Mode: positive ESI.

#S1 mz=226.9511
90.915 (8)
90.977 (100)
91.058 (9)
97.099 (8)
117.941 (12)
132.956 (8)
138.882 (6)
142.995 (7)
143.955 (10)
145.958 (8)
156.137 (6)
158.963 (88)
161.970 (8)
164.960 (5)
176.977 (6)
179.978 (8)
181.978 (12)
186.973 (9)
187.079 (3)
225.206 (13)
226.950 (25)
Likely inorganic or metal-containing ion. Confidence 0.80. RT 9.9 min.

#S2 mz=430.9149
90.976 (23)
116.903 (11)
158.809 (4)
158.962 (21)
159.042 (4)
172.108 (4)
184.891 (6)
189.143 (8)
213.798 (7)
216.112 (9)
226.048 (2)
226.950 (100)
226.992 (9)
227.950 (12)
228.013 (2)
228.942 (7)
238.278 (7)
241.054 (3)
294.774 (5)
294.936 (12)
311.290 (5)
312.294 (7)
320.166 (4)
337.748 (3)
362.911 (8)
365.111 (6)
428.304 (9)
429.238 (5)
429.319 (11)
Likely inorganic or metal-containing ion. Confidence 0.80. RT 9.9 min.

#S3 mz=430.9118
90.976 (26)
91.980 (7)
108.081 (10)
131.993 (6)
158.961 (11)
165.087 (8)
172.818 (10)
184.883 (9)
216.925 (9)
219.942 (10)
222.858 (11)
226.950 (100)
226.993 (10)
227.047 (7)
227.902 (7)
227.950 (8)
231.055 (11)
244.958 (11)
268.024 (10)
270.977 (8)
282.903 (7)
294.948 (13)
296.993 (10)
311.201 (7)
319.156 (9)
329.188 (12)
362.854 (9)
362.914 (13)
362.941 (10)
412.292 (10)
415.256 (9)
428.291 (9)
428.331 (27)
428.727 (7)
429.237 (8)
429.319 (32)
Likely inorganic or metal-containing ion. This scan alone may not settle the call. Confidence 0.74. RT 9.9 min.

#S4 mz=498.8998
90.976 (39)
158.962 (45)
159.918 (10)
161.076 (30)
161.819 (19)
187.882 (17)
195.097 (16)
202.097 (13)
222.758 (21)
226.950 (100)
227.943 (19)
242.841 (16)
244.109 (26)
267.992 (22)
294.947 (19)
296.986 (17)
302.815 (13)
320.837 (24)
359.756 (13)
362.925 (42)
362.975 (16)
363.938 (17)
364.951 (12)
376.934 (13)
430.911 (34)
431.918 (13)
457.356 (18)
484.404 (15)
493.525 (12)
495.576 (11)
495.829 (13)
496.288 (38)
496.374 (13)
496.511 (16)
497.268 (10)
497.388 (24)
Likely inorganic or metal-containing ion. This scan alone may not settle the call. Confidence 0.76. RT 9.9 min.

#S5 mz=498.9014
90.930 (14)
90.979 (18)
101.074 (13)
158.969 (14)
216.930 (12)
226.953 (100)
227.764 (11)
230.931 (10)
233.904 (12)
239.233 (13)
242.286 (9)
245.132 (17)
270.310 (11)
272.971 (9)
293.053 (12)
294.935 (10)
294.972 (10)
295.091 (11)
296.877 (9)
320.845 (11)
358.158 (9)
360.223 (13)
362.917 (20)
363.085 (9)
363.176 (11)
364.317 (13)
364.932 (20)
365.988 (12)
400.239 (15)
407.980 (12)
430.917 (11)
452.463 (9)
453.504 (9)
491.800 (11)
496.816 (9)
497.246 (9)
Likely inorganic or metal-containing ion. This scan alone may not settle the call. Confidence 0.77. RT 9.9 min.

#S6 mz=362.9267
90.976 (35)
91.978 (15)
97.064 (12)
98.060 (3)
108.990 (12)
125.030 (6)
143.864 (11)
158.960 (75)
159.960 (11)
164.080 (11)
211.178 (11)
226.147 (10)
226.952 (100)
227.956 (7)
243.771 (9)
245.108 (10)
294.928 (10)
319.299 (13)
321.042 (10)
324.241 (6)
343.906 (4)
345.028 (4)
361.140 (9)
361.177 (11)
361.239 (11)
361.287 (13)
Likely inorganic or metal-containing ion. This scan alone may not settle the call. Confidence 0.74. RT 9.9 min.

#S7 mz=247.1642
105.854 (12)
124.086 (100) <C6H10N3+>
125.099 (9)
148.091 (9)
165.110 (9)
174.103 (14) <C10H12N3+>
206.144 (6)
247.164 (33) <precursor>
Best ion formula, uncertain: C12H19N6+. This scan alone may not settle the call. Confidence 0.81. RT 9.9 min.

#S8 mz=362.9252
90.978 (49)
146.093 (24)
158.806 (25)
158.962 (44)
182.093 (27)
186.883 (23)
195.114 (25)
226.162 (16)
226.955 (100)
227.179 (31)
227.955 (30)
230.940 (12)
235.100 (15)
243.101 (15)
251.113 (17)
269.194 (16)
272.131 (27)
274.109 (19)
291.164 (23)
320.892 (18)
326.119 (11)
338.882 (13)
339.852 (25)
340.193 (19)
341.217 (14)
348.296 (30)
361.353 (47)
Likely inorganic or metal-containing ion. This scan alone may not settle the call. Confidence 0.78. RT 9.9 min.

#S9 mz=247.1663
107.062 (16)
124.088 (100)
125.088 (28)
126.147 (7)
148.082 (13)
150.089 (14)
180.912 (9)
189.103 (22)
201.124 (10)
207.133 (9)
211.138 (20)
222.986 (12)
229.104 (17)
Best ion formula, uncertain: C12H19N6+. This scan alone may not settle the call. RT 9.9 min.

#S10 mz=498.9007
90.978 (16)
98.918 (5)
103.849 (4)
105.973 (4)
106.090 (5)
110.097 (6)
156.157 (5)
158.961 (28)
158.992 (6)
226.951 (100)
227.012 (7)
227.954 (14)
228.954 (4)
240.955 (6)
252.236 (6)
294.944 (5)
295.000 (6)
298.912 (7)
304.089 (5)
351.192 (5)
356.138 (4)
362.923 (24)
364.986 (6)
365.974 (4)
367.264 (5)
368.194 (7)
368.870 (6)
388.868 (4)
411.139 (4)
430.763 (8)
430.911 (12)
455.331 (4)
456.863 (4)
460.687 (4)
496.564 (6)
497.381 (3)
Likely inorganic or metal-containing ion. Confidence 0.80. RT 9.9 min.

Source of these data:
Sample origin: Homo sapiens
MS platform: maXis
Study design: Forensic study of skin chemistry from swabs of volunteers' hands (fingers and palm) and of their personal objects such as phones, keys and wallets. Samples come from many healthy volunteers, analysed by LC-MS/MS.
Material: skin swab, palm
Clinical group: healthy
Extract: ethanol-water (1:1)
Method: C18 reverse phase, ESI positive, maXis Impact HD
Title: Forensic study, swabs of hands and objects, 80 volunteers.
